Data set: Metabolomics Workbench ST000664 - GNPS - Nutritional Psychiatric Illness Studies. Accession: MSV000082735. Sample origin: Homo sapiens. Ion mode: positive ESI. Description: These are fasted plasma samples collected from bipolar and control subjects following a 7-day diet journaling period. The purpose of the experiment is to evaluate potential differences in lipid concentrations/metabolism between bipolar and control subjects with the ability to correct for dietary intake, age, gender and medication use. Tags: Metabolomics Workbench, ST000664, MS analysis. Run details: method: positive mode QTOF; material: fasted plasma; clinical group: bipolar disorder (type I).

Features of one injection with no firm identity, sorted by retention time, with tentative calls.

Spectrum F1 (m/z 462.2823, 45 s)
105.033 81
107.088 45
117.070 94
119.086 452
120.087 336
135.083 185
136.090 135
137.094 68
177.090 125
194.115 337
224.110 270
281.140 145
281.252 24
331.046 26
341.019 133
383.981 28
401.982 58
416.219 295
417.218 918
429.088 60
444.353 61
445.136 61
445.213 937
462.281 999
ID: Small ions: 119.086 C9H11+, 117.070 C9H9+. Formula: undetermined. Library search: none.

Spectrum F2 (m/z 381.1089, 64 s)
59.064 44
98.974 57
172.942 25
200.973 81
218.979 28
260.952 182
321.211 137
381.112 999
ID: Best ion formula, uncertain: C20H22KO5+. Another ion of the same compound would help confirm this.

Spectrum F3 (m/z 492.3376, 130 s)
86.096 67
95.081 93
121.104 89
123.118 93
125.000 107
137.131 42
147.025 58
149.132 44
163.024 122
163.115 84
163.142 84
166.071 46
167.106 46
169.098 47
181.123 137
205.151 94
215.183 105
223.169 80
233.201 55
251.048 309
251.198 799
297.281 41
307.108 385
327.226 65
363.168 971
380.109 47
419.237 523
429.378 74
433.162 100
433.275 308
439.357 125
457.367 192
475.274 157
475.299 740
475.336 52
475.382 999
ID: Small ions: 123.118 C9H15+, 86.096 C5H12N+. Formula: undetermined. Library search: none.

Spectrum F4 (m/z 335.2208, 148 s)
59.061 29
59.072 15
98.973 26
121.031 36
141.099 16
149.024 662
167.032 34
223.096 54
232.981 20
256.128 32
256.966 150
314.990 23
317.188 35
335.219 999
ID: Ranked ion formulas (unconfirmed): C20H31O4+ (score 0.24, explains 30%). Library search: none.

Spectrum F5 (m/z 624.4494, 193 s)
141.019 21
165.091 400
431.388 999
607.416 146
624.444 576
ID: Ranked ion formulas (unconfirmed): C32H68NO6P2+ (score 0.10, explains 100%). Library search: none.

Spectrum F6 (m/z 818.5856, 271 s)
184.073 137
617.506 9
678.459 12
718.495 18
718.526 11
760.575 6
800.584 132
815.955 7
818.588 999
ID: Ion C44H85NO10P+, likely [M+H]+ of C44H84NO10P; structure open. Class: Glycerophospholipids.
Annotated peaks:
m/z 818.588 C44H85NO10P+ precursor
m/z 800.584 C44H83NO9P+ (H2O lost)
m/z 718.495 C42H71O7P+•
m/z 184.073 C5H15NO4P+

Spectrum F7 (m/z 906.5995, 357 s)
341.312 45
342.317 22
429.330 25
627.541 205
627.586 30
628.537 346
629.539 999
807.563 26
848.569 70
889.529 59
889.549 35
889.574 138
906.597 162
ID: Best ion formula, uncertain: C47H87NO13P+. What was isolated is the M+2 isotope of that ion.

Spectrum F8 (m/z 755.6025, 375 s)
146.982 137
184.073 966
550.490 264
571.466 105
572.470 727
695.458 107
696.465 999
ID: The ion is C43H84N2O6P+. Class: Sphingolipids.
Annotated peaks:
m/z 184.073 C5H15NO4P+

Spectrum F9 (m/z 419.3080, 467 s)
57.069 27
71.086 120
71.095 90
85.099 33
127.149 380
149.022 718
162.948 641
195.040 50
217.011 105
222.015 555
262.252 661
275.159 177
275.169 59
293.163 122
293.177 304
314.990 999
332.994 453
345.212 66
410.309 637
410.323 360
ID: Small ions: 127.149 C9H19+, 71.086 C5H11+. Formula: undetermined. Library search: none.

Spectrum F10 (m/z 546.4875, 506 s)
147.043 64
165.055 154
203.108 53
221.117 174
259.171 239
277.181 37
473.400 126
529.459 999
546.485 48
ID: The ion is C35H64NO3+.

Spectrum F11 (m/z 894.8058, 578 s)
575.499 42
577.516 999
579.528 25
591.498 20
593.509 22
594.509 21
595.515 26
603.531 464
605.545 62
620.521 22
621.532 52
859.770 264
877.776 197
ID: Best ion formula, uncertain: C55H106NO7+. What was isolated is the M+2 isotope of that ion.

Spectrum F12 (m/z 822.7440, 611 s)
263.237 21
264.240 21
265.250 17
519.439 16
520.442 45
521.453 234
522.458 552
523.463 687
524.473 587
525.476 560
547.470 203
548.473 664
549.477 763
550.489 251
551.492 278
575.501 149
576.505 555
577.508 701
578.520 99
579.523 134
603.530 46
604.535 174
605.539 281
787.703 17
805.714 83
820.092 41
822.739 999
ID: Best ion formula, uncertain: C51H98NO6+. What was isolated is the M+2 isotope of that ion.

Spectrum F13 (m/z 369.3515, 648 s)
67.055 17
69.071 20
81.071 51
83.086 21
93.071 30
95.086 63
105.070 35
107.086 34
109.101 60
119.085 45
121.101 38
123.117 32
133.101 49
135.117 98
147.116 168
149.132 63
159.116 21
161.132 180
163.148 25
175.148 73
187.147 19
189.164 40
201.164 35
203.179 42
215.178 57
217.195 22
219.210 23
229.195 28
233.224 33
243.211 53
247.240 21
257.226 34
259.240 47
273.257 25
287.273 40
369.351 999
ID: [M+H-H2O]+ of C27H46O; best candidate, uncertain: Cholesterol, CC(C)CCCC(C)C1CCC2C3CC=C4CC(O)CCC4(C)C3CCC12C. Class: Steroids and steroid derivatives.
Annotated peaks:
m/z 369.351 C27H45+ precursor
m/z 257.226 C19H29+
m/z 243.211 C18H27+
m/z 229.195 C17H25+
m/z 217.195 C16H25+
m/z 201.164 C15H21+
m/z 189.164 C14H21+
m/z 175.148 C13H19+
m/z 163.148 C12H19+
m/z 161.132 C12H17+
m/z 149.132 C11H17+
m/z 147.116 C11H15+
m/z 135.117 C10H15+
m/z 133.101 C10H13+
m/z 123.117 C9H15+
m/z 121.101 C9H13+
m/z 119.085 C9H11+
m/z 109.101 C8H13+
m/z 107.086 C8H11+
m/z 105.070 C8H9+
m/z 95.086 C7H11+
m/z 93.071 C7H9+
m/z 83.086 C6H11+
m/z 67.055 C5H7+
Chance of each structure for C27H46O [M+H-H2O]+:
Cholesterol, CC(C)CCCC(C)C1CCC2C3CC=C4CC(O)CCC4(C)C3CCC12C: 0.61
none of these: 0.39
